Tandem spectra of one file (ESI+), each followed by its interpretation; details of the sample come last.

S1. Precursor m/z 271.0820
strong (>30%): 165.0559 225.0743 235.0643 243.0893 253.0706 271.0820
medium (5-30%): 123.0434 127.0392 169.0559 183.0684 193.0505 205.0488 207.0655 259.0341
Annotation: The ion is C12H15O7+. Retention time: 143 s.

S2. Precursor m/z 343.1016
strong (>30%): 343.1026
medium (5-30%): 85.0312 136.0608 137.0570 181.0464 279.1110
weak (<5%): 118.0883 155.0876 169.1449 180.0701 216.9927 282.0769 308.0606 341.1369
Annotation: Tentative composition C13H20NaO9+. Another ion of the same compound would help confirm this. Retention time: 143 s.

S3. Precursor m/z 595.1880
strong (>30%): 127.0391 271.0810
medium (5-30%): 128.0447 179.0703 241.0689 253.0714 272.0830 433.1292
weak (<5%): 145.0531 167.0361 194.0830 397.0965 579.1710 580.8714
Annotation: Tentative composition C24H35O17+. A better scan would help confirm this. (p = 0.89). Retention time: 144 s.
Assigned peaks: 127.0391 = C6H7O3+; 179.0703 = C10H11O3+; 253.0714 = C12H13O6+; 271.0810 = C12H15O7+; 397.0965 = C14H21O13+

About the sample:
Source: Mus musculus
MS platform: maXis
Material: liver
Treatment: saline, Streptococcus
Data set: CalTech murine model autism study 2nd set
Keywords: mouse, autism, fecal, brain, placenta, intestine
